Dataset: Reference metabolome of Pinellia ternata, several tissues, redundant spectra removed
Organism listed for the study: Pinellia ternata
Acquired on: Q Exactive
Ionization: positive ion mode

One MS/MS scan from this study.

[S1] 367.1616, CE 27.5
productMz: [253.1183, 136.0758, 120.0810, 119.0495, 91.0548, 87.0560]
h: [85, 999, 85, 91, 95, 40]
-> Ion C16H23N4O6+, likely [M+H]+ of C16H22N4O6; structure open. (p = 0.73).
Structure candidates for C16H22N4O6 [M+H]+, most likely first: Tyr-Ala-Asn, CC(NC(=O)C(N)Cc1ccc(O)cc1)C(=O)NC(CC(N)=O)C(=O)O: 16% | Tyr-Gln-Gly, NC(=O)CCC(NC(=O)C(N)Cc1ccc(O)cc1)C(=O)NCC(=O)O: 9% | Ala-Tyr-Asn, CC(N)C(=O)NC(Cc1ccc(O)cc1)C(=O)NC(CC(N)=O)C(=O)O: 6% | CC(NC(=O)C(Cc1ccc(O)cc1)NC(=O)CNC(=O)CN)C(=O)O (in silico): 3% | something else: 66%
Annotated peaks: 253.1183 = C12H17N2O4+ (C4H6N2O2 lost) | 136.0758 = C8H10NO+ | 120.0810 = C8H10N+ | 119.0495 = C8H7O+ | 91.0548 = C7H7+ | 87.0560 = C3H7N2O+
